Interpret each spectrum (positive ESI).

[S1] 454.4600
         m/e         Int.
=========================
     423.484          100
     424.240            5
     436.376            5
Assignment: Tentative composition C29H60NO2+. Some main peaks are unassigned, so the spectrum may be mixed. Eluted at 4027 s.

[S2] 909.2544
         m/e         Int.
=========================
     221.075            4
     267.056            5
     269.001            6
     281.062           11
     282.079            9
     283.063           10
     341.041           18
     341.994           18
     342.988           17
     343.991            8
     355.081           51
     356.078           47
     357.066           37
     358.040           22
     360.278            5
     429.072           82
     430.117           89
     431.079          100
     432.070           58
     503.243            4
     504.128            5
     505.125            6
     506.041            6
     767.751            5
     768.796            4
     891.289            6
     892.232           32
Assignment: Reads as siloxane background ion. A better scan would help confirm this. Eluted at 4045 s.

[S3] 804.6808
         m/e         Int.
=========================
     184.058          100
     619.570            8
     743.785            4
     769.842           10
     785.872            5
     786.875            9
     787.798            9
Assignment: Tentative composition C46H95NO7P+. A better scan would help confirm this. Eluted at 4055 s.

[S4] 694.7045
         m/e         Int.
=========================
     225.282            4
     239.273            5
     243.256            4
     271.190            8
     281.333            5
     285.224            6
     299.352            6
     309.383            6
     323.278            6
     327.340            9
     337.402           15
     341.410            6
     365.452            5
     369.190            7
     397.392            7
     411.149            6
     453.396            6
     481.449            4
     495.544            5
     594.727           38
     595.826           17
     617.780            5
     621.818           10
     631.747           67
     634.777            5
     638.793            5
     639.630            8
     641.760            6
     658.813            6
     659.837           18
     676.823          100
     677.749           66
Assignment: Tentative composition C45H92NO3+. A better scan would help confirm this. Eluted at 4116 s.

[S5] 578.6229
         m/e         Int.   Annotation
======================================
     266.284           13   C18H36N+
     268.300           11   C18H38N+
     294.315          100   C20H40N+
     296.330           21   C20H42N+
     298.310            9  C19H40NO+
     310.346            4   C21H44N+
     312.325           13  C20H42NO+
     322.346           25   C22H44N+
     324.362           99   C22H46N+
     325.365            4
     328.356           13  C21H46NO+
     350.377           12   C24H48N+
     352.393           12   C24H50N+
     534.596            6 C37H76N+ (loss of C2H4O)
     560.611           86 C39H78N+ (loss of H2O)
     561.614            8
Assignment: Likely formula C39H79NO ([M+H]+, ion C39H80NO+). Eluted at 4188 s.

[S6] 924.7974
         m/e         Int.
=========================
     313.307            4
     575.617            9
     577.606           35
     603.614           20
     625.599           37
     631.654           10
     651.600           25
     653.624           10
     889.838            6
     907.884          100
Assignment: Tentative composition C59H106NO6+. Eluted at 4277 s.

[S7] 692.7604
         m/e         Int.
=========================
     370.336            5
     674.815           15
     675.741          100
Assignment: Reads as inorganic or metal-containing ion. A better scan would help confirm this. Eluted at 4321 s.

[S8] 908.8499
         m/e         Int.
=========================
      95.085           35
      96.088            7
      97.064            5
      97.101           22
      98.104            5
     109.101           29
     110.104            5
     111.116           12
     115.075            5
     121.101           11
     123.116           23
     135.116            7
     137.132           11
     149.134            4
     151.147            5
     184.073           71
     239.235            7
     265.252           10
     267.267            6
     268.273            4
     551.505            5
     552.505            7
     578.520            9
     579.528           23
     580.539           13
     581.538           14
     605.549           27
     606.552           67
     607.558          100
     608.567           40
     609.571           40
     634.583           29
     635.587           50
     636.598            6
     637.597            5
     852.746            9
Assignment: By mass alone: 137.132 C10H17+, 135.116 C10H15+, 123.116 C9H15+, 121.101 C9H13+, 111.116 C8H15+, 109.101 C8H13+, 97.101 C7H13+, 95.085 C7H11+. Eluted at 4412 s.

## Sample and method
Organism: Homo sapiens
MS platform: LTQ Orbitrap Velos
This injection: material: primary human microvascular endothelial cells; method: lipidomics, positive mode, HSS T3 column, LTQ Orbitrap Velos; extract: MPLEx chloroform phase (lipids); treatment: mock infection; time: 0 h
Dataset: Primary human microvascular endothelial cells lipidome response to an icMERS (GNPS)
Tags: omics, lipidomics, MERS-CoV
Accession: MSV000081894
